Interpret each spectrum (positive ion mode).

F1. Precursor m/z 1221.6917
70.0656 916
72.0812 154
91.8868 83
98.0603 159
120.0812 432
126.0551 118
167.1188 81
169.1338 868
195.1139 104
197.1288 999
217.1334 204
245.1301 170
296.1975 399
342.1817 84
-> Low-mass fragments fit 169.1338 C9H17N2O+, 167.1188 C9H15N2O+, 126.0551 C6H8NO2+, 120.0812 C8H10N+, 98.0603 C5H8NO+, 72.0812 C4H10N+, 70.0656 C4H8N+. Commonly read as 120.0812 (phenylalanine immonium), 70.0656 (proline immonium), though other structures fit. No confident formula. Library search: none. RT = 390 s

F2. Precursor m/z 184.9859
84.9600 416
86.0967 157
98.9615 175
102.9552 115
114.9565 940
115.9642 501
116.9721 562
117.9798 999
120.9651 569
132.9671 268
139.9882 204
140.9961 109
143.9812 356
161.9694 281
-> Reads as inorganic or metal-containing ion. Confidence 0.80. RT = 615 s

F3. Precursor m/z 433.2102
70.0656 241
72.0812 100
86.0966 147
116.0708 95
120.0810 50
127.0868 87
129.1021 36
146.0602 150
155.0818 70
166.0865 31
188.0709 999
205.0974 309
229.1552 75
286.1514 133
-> [M+H]+ of C21H28N4O6; a weak lead is CCC(C)C(N)C(=O)NC(CC(=O)O)C(=O)NC(Cc1c[nH]c2ccccc12)C(=O)O or something close to it. Confidence 0.52. RT = 94 s.
Fragment ions: 70.0656 C4H8N+ | 72.0812 C4H10N+ | 86.0966 C5H12N+ | 116.0708 C5H10NO2+ | 120.0810 C8H10N+ | 127.0868 C6H11N2O+ | 146.0602 C9H8NO+ | 155.0818 C7H11N2O2+ | 188.0709 C11H10NO2+ | 205.0974 C11H13N2O2+ | 229.1552 C11H21N2O3+ | 286.1514 C13H22N2O5+•

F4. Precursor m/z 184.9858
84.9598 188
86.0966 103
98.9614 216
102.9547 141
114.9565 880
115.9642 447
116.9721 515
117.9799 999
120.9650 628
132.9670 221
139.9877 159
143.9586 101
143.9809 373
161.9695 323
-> Reads as inorganic or metal-containing ion. Confidence 0.80. RT = 637 s

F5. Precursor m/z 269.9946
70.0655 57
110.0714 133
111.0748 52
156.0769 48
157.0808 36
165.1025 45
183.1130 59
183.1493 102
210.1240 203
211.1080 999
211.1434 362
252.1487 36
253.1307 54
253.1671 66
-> No confident formula. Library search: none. RT = 39 s

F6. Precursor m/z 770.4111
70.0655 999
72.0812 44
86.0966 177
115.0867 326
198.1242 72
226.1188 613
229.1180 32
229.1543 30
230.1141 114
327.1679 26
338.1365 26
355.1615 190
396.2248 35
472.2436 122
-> Low-mass fragments fit 115.0867 C5H11N2O+, 86.0966 C5H12N+, 70.0655 C4H8N+. Commonly read as 86.0966 (leucine or isoleucine immonium), 70.0655 (proline immonium), though other structures fit. No confident formula. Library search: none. RT = 317 s

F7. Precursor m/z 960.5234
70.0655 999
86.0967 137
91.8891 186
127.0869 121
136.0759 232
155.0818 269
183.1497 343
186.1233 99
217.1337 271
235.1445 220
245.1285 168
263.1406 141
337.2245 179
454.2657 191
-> Likely formula C49H69N9O11 ([M+H]+, ion C49H70N9O11+). Likely class: Carboxylic acids and derivatives. Confidence 0.83. RT = 365 s.
Fragment ions: 70.0655 C4H8N+ | 86.0967 C5H12N+ | 127.0869 C6H11N2O+ | 136.0759 C8H10NO+ | 155.0818 C7H11N2O2+ | 183.1497 C10H19N2O+ | 186.1233 C8H16N3O2+ | 217.1337 C13H17N2O+ | 235.1445 C13H19N2O2+ | 245.1285 C14H17N2O2+ | 263.1406 C14H19N2O3+ | 337.2245 C17H29N4O3+

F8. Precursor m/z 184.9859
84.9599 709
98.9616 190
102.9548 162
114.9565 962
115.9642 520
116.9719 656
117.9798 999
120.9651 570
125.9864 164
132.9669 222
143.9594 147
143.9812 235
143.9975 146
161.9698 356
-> Reads as inorganic or metal-containing ion. Confidence 0.80. RT = 569 s

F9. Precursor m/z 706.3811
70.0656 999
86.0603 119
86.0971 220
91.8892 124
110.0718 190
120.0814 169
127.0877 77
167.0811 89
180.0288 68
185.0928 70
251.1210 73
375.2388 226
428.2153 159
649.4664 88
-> Low-mass fragments fit 120.0814 C8H10N+, 86.0971 C5H12N+, 86.0603 C4H8NO+, 70.0656 C4H8N+. Commonly read as 120.0814 (phenylalanine immonium), 86.0971 (leucine or isoleucine immonium), 70.0656 (proline immonium), though other structures fit. No confident formula. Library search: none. RT = 270 s

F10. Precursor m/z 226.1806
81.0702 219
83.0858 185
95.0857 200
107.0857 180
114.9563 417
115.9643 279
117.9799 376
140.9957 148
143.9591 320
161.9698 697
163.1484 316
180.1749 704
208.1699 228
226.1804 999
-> Best ion formula, uncertain: C13H24NO2+. Confidence 0.81. RT = 482 s.
Structure candidates for C13H25NO3 [M+H-H2O]+, most likely first: 13-amino-13-oxotridecanoic acid, NC(=O)CCCCCCCCCCCC(=O)O (in silico) 0.11 | none of these 0.89
Fragment ions: 81.0702 C6H9+ | 83.0858 C6H11+ | 95.0857 C7H11+ | 107.0857 C8H11+ | 163.1484 C12H19+ loss of CH5NO2 | 180.1749 C12H22N+ loss of CH2O2 | 208.1699 C13H22NO+ loss of H2O | 226.1804 C13H24NO2+ (precursor)

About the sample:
Species: Bacteroides thetaiotaomicron
Acquired on: Q Exactive
Preparation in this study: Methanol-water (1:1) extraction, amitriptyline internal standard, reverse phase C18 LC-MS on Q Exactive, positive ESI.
Sample: material: culture supernatant; setting: anaerobic; dose: 50 uL; medium: diluted BHI; method: C18 reverse phase, positive ESI, Q Exactive; time: 0 h; treatment: none (BHI only); strain: VPI-5482; extract: methanol-water (1:1)
Study: Bacteroides thetaiotaomicron
Tags: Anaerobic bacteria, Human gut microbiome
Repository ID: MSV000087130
